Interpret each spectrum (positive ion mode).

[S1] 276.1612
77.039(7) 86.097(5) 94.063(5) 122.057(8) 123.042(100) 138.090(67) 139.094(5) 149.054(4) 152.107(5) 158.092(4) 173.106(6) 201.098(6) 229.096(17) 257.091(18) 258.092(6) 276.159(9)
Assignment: C16H22NO3+; most likely C16H21NO3 as [M+H]+. No structure assigned. A better scan would help confirm this. Estimated probability 0.71. Observed at 273 s.
Peaks:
  77.039: C6H5+
  123.042: C7H7O2+
  138.090: C8H12NO+
  276.159: C16H22NO3+ (precursor)

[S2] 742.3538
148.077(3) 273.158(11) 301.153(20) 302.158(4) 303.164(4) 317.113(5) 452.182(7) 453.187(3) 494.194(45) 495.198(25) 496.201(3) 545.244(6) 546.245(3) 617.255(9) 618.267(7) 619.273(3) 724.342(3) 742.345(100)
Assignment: Unassigned. Observed at 284 s.

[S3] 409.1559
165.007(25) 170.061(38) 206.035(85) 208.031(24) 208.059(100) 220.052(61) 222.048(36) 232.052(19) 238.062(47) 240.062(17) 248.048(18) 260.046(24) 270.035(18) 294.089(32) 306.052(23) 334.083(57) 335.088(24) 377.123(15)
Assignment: Losses from the precursor: CH4O to 377.123. Observed at 291 s.

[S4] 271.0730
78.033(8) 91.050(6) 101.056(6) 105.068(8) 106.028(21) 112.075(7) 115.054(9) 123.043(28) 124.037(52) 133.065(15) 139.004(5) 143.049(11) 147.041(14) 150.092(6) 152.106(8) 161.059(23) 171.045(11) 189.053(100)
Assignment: Small ions: 152.106 C9H14NO+, 123.043 C7H7O2+, 115.054 C9H7+, 112.075 C6H10NO+, 105.068 C8H9+, 78.033 C5H4N+. Observed at 297 s.

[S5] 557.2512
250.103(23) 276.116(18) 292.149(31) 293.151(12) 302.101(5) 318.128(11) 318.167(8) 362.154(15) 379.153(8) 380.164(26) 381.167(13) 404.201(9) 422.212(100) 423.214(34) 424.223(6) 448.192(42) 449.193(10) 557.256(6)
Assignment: C33H34FN2O5+; most likely C33H33FN2O5 as [M+H]+. No structure assigned. Class: Pyrroles. Estimated probability 0.98. Observed at 337 s.
Peaks:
  276.116: C19H15FN+
  380.164: C26H21FN2+•
  422.212: C29H27FN2+•
  448.192: C30H25FN2O+•
Ranked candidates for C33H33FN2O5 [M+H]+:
  O-Hydroxyatorvastatin lactone, CC(C)c1c(C(=O)Nc2ccccc2O)c(-c2ccccc2)c(-c2ccc(F)cc2)n1CCC1CC(O)CC(=O)O1 (0.14)
  P-Hydroxyatorvastatin lactone, CC(C)c1c(C(=O)Nc2ccc(O)cc2)c(-c2ccccc2)c(-c2ccc(F)cc2)n1CCC1CC(O)CC(=O)O1 (0.13)
  CC(C)c1c(C(=O)Nc2ccc(O)cc2)c(-c2ccccc2)c(-c2ccc(F)cc2)n1CCC(O)CC=CC(=O)O (in silico) (0.06)
  not listed (0.67)

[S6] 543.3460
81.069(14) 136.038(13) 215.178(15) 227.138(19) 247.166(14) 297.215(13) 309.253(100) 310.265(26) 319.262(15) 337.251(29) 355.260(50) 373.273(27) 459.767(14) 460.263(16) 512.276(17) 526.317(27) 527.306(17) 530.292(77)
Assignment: Best ion formula, uncertain: C31H47N2O6+. Estimated probability 0.56. Observed at 372 s.
Peaks:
  81.069: C6H9+
  136.038: C7H6NO2+
  215.178: C16H23+
  247.166: C16H23O2+
  297.215: C16H29N2O3+
  309.253: C23H33+
  337.251: C24H33O+
  355.260: C24H35O2+
  373.273: C27H35N+•
  460.263: C26H38NO6+ (C5H9N lost)
  527.306: C30H43N2O6+ (CH4 lost)

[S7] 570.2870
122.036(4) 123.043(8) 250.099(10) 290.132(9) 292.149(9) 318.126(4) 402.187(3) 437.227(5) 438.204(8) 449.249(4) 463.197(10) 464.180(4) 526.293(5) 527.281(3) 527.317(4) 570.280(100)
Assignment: Best ion formula, uncertain: C33H41NNaO6+. Another ion of the same compound would help confirm this. Observed at 372 s.

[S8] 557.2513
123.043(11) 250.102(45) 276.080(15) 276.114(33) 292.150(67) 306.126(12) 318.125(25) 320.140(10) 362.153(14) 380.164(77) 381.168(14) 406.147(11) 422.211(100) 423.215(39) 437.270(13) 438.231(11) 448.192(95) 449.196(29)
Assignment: [M+H]+ of C33H33FN2O5; a weak lead is O-Hydroxyatorvastatin lactone, CC(C)c1c(C(=O)Nc2ccccc2O)c(-c2ccccc2)c(-c2ccc(F)cc2)n1CCC1CC(O)CC(=O)O1 or something close to it. Class: Pyrroles. Estimated probability 0.50. Observed at 381 s.
Peaks:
  276.080: C18H11FNO+
  276.114: C16H17FO3+•
  306.126: C20H17FNO+
  362.153: C23H21FNO2+
  380.164: C26H21FN2+•
  406.147: C23H22N2O5+•
  422.211: C29H27FN2+•
  438.231: C31H31FO+•
  448.192: C30H25FN2O+•
Ranked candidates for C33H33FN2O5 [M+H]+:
  O-Hydroxyatorvastatin lactone, CC(C)c1c(C(=O)Nc2ccccc2O)c(-c2ccccc2)c(-c2ccc(F)cc2)n1CCC1CC(O)CC(=O)O1 (0.28)
  P-Hydroxyatorvastatin lactone, CC(C)c1c(C(=O)Nc2ccc(O)cc2)c(-c2ccccc2)c(-c2ccc(F)cc2)n1CCC1CC(O)CC(=O)O1 (0.09)
  not listed (0.63)

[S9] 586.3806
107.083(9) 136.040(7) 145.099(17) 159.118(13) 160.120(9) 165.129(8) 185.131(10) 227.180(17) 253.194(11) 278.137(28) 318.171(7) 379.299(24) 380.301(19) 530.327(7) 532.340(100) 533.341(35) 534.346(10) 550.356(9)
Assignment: Losses from the precursor: 3 H2O to 532.340. Observed at 383 s.

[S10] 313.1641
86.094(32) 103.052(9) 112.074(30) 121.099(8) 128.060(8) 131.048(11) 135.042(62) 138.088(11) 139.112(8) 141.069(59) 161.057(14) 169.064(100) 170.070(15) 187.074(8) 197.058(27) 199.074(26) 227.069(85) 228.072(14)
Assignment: Not annotated. Observed at 389 s.

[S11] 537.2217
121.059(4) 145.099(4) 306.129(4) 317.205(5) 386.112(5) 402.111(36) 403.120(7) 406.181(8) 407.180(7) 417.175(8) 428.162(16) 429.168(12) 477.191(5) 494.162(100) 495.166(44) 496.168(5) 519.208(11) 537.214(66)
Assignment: Tentative formulas, best first: C24H33N4O10+ (85% of fragment height). Observed at 404 s.

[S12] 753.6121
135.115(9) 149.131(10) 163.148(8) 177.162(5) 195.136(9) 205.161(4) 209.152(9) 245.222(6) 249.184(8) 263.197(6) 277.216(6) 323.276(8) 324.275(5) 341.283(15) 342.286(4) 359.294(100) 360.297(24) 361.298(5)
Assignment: Small ions: 149.131 C11H17+, 135.115 C10H15+. Observed at 437 s.

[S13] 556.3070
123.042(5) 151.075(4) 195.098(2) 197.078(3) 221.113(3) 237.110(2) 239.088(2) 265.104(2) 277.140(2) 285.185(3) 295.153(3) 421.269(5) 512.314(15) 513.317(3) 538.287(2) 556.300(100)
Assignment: Losses from the precursor: H2O to 538.287. Small ions: 151.075 C9H11O2+. Observed at 444 s.

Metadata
Organism or sample type: Homo sapiens
Instrument: maXis
Sample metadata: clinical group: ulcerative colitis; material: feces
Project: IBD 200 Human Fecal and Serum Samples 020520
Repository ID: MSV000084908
